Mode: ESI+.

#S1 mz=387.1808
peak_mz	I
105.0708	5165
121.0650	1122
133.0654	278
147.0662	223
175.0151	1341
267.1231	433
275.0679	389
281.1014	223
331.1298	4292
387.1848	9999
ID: Small ions: 105.0708 C8H9+. Elutes at 0.6 min.

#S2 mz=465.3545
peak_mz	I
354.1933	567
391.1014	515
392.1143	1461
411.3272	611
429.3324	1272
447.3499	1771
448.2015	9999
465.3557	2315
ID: Ion formula probably C28H49O5+. This scan alone may not settle the call. Much of the strong signal is not assigned to this ion. Elutes at 0.7 min.

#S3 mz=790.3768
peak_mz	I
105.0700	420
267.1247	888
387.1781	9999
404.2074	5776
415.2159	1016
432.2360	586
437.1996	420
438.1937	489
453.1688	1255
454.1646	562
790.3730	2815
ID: Ion formula probably C44H56NO12+. Another ion of the same compound would help confirm this. Elutes at 0.6 min.

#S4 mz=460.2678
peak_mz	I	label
119.0860	4589	C9H11+
135.0807	1466	C9H11O+
281.1384	826	C15H21O5+
415.2114	6933	C24H31O6+ (loss of C2H7N)
460.2688	9999	precursor
ID: Ion formula probably C26H38NO6+. Elutes at 0.5 min.

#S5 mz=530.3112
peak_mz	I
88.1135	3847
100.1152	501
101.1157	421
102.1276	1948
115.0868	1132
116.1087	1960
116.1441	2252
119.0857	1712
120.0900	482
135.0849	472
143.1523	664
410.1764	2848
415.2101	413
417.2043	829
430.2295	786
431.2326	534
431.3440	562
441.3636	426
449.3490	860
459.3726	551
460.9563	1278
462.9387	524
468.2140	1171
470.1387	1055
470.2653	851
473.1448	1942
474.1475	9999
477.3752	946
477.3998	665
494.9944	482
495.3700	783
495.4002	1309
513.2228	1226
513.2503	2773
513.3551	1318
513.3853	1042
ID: Small ions: 119.0857 C9H11+, 116.1441 C7H18N+, 115.0868 C5H11N2O+, 102.1276 C6H16N+. Elutes at 0.8 min.

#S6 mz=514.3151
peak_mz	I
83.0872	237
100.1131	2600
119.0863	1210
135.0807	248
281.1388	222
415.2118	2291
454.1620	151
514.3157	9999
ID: Candidate ion formulas, none certain: C30H44NO6+, score 0.55. If C30H44NO6+: assigned ions: 415.2118 C24H31O6+, 281.1388 C15H21O5+, 135.0807 C9H11O+, 119.0863 C9H11+, 100.1131 C6H14N+. Elutes at 0.7 min.

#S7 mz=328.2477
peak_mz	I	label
85.0319	516
88.1138	957
117.0698	423	C9H9+
121.1036	640
131.0858	589	C10H11+
135.0817	475	C9H11O+
135.1156	515
145.1013	790	C11H13+
149.0946	558
173.1311	510
177.1273	458	C12H17O+
209.1143	741
229.1908	569
237.1120	477
239.1770	811
247.2095	686
255.1223	523
257.1909	2479	C18H25O+ (loss of H9NO3)
265.2159	710	C17H29O2+ (loss of CH5NO2)
275.2007	9999	C18H27O2+ (loss of 2 H2O + NH3)
287.1397	513
293.1711	436
293.2108	8813	C18H29O3+ (loss of H2O + NH3)
311.1848	1802
311.2195	2944
311.2923	428
328.2479	6533	precursor
ID: Ion formula probably C18H34NO4+. Elutes at 0.5 min.

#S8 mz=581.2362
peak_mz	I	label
241.0972	1304	C14H13N2O2+
253.0976	1012	C15H13N2O2+
283.1073	7821	C16H15N2O3+
295.1076	2384	C17H15N2O3+
297.1248	433	C17H17N2O3+
522.2267	461
537.2434	761
581.2367	9999	precursor
ID: Ion formula probably C33H33N4O6+. Elutes at 0.5 min.

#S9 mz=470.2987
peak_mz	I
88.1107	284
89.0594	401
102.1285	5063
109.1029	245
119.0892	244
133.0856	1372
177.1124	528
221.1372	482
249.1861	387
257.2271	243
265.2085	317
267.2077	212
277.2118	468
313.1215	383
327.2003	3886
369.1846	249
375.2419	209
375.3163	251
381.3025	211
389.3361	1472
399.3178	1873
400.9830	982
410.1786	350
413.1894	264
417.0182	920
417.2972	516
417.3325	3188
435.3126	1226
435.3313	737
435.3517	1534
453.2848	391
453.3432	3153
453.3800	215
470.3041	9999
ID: Small ions: 102.1285 C6H16N+, 89.0594 C4H9O2+. Elutes at 0.8 min.

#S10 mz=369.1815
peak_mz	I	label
83.0498	1002	C5H7O+
175.0155	697
227.0477	473
257.0563	1289	C13H9N2O4+
313.1206	9999	C17H17N2O4+ (loss of C4H8)
369.1828	7197	precursor
ID: Ion formula probably C21H25N2O4+. Elutes at 0.8 min.

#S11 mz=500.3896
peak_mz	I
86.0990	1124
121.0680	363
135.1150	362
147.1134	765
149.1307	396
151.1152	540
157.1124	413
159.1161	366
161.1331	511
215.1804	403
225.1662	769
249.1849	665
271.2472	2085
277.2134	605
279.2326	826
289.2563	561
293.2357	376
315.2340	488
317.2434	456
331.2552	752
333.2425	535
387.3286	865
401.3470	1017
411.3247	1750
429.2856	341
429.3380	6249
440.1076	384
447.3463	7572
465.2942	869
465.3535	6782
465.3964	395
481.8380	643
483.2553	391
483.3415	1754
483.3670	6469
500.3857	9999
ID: Losses from the precursor: NH3 to 483.3670, H2O + NH3 to 465.3535. Small ions: 161.1331 C12H17+. Elutes at 0.5 min.

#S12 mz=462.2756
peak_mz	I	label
119.0855	1640	C9H11+
120.0906	1159
121.0923	257
135.0815	580	C9H11O+
136.0876	339	C7H10N3+
147.0676	158
281.1391	232
283.1462	411	C17H19N2O2+
416.2194	862
417.2173	3847	C26H29N2O3+ (loss of C2H7N)
427.1647	303
427.3047	236
445.2183	734
445.2584	241
445.2975	442
462.2772	9999	precursor
ID: Ion formula probably C28H36N3O3+. This scan alone may not settle the call. Elutes at 0.6 min.

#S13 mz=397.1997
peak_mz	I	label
119.0856	5893	C9H11+
133.0649	397	C9H9O+
199.1120	402	C14H15O+
263.1261	256
277.1115	337
362.2985	333
380.2513	244
397.1998	9999	precursor
ID: Composition C24H29O5+; not identified further. This scan alone may not settle the call. Elutes at 0.6 min.

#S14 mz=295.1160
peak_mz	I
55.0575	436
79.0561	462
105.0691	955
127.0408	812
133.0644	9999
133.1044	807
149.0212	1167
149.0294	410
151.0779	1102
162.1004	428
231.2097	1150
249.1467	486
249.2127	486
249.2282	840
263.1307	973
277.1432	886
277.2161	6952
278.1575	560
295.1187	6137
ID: Ion formula probably C15H19O6+. This scan alone may not settle the call. Elutes at 0.6 min.

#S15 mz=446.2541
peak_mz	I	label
98.9853	723
119.0863	3022	C9H11+
133.1017	2312	C10H13+
135.0810	1049	C9H11O+
149.0964	1000	C10H13O+
208.9533	1374
281.1386	478	C15H21O5+
295.1554	488	C16H23O5+
318.9229	1799
428.8909	5473
429.2280	9999	C25H33O6+ (loss of NH3)
446.2519	3711	precursor
ID: Ion formula probably C25H36NO6+. Another ion of the same compound would help confirm this. Elutes at 0.8 min.

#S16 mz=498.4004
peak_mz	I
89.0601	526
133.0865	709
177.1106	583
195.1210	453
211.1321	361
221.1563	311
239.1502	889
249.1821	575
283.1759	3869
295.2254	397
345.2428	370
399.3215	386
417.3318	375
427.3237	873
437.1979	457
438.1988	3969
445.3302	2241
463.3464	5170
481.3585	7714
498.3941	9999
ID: Small ions: 133.0865 C6H13O3+, 89.0601 C4H9O2+. Elutes at 0.7 min.

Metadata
Organism: Homo sapiens
Study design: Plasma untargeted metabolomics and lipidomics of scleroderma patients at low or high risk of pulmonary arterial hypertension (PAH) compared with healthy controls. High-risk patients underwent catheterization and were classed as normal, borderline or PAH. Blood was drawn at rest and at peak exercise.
Sample: material: plasma; clinical group: scleroderma, low risk of PAH; treatment: peak exercise; method: reversed-phase LC-MS, positive mode, QTOF
Data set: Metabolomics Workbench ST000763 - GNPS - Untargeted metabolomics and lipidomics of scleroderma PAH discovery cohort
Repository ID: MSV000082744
